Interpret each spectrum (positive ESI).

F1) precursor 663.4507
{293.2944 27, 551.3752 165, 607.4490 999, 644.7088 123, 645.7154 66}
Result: Composition C42H64O4P+; not identified further. A better scan would help confirm this. Some main peaks are unassigned, so the spectrum may be mixed. Observed at 63.0 min.

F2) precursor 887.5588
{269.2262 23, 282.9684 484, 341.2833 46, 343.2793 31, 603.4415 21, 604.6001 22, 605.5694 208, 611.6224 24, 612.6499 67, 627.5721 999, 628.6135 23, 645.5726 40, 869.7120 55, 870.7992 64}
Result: Composition C45H85NaO13P+; not identified further. A better scan would help confirm this. Observed at 62.7 min.

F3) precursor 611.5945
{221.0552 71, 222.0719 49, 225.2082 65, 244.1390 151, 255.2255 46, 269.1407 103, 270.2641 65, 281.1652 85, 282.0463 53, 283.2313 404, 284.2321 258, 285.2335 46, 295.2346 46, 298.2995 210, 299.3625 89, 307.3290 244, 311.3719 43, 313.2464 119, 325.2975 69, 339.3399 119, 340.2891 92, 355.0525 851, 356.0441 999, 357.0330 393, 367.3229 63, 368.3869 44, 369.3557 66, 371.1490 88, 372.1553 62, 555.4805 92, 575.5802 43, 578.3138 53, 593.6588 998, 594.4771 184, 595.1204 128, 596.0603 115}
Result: Ion formula probably C39H79O4+. A better scan would help confirm this. Some main peaks are unassigned, so the spectrum may be mixed. Observed at 62.6 min.

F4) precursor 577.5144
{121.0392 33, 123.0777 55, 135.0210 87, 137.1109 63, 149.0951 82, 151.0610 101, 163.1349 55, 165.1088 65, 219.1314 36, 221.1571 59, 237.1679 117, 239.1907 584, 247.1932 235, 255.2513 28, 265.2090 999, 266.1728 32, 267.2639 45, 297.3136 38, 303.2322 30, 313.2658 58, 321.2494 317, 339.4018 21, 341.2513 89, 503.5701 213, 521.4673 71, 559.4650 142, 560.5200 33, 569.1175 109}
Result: Ion formula probably C37H69O4+. A better scan would help confirm this. Some main peaks are unassigned, so the spectrum may be mixed. Observed at 62.3 min.

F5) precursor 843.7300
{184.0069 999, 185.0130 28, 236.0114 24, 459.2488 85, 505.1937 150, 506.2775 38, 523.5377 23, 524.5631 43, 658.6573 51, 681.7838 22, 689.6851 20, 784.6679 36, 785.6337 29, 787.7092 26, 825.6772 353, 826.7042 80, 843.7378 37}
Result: Ion formula probably C49H100N2O6P+. A better scan would help confirm this. Observed at 63.3 min.

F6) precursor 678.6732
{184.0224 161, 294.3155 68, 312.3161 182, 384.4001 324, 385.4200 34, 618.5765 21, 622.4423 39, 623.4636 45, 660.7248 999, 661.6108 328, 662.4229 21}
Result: Ion formula probably C44H88NO3+. A better scan would help confirm this. Observed at 63.1 min.

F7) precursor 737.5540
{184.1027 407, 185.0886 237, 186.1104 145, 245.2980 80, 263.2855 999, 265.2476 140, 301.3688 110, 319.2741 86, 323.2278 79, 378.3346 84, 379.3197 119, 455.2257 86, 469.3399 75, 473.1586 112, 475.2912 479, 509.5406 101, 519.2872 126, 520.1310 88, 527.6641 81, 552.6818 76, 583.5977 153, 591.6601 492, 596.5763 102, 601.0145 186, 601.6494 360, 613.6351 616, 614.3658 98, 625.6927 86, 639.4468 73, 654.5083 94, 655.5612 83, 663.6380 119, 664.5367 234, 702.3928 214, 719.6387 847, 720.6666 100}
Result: Ion formula probably C42H78N2O6P+. A better scan would help confirm this. Some main peaks are unassigned, so the spectrum may be mixed. Observed at 64.0 min.

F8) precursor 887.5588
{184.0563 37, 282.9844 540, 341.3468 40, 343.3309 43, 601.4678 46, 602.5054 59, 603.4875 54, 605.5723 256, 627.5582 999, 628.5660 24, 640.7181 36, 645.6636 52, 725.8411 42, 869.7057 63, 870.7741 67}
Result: C45H85NaO13P+; most likely C45H85O13P as [M+Na]+. No structure assigned. A better scan would help confirm this. Estimated probability 0.82. Observed at 63.9 min.
Annotated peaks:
  601.4678 C36H67NaO3P+

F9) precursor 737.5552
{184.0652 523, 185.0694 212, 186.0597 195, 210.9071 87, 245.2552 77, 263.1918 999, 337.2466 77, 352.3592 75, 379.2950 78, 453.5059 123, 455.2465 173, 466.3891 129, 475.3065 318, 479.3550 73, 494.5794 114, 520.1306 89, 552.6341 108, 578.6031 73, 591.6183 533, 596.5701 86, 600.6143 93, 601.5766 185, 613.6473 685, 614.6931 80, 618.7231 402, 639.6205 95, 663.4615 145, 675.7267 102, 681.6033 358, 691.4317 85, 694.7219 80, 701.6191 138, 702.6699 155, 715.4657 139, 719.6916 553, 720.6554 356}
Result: Ion formula probably C42H78N2O6P+. A better scan would help confirm this. Observed at 62.9 min.

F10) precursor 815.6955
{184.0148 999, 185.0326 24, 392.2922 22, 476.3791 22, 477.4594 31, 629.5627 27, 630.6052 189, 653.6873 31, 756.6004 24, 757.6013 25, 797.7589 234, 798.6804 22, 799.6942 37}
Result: Likely the lipid SM 42:1;O2 (C47H96N2O6P, [M]+). Estimated probability 0.81. Observed at 63.4 min.
Annotated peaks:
  184.0148 C7H7NO3P+

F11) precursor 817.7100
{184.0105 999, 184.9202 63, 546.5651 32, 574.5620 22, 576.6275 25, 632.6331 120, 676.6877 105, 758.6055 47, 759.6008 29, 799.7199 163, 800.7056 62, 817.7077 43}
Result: Composition C47H98N2O6P+; not identified further. A better scan would help confirm this. Observed at 63.1 min.

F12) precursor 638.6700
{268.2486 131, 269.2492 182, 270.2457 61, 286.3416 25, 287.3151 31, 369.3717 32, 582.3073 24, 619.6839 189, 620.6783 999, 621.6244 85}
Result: Reads as inorganic or metal-containing ion. A better scan would help confirm this. Estimated probability 0.77. Observed at 63.1 min.

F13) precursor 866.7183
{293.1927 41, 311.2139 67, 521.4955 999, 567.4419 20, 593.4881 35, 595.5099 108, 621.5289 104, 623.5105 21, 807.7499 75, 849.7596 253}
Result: Ion formula probably C55H96NO6+. Observed at 63.7 min.

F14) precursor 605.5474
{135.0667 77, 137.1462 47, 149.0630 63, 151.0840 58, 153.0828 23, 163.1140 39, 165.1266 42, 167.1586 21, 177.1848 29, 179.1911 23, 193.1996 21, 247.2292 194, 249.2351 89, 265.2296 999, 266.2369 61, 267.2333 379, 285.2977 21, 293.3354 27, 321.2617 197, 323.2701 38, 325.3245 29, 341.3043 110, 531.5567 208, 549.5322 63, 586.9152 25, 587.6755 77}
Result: Composition C39H73O4+; not identified further. A better scan would help confirm this. Observed at 63.4 min.

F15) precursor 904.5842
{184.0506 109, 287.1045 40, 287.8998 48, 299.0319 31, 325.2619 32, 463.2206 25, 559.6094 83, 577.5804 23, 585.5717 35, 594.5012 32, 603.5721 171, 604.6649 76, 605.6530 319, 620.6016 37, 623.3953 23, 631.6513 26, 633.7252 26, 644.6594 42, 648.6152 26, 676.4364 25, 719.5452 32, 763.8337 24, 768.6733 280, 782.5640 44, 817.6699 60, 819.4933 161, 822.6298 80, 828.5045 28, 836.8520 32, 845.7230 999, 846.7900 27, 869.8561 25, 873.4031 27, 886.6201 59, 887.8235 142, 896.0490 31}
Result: Ion formula probably C47H87NO13P+. A better scan would help confirm this. Some main peaks are unassigned, so the spectrum may be mixed. Observed at 64.0 min.

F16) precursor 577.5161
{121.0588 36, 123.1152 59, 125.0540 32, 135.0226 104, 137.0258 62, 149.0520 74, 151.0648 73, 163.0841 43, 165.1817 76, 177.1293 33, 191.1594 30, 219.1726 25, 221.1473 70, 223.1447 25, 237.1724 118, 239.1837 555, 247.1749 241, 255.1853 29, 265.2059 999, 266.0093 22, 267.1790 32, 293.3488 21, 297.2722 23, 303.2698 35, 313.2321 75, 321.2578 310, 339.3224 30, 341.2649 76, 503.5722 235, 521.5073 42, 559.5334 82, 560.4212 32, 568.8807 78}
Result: Ion formula probably C37H69O4+. A better scan would help confirm this. Some main peaks are unassigned, so the spectrum may be mixed. Observed at 63.5 min.

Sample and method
Organism: Homo sapiens
Instrument: LTQ Orbitrap Velos
Preparation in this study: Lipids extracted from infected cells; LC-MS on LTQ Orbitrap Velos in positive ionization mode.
Strain: 2B4
Time: 36 h post-infection
Material: cells
Dose: MOI 5
Treatment: icSARS-CoV delta ORF6 mutant infection
Method: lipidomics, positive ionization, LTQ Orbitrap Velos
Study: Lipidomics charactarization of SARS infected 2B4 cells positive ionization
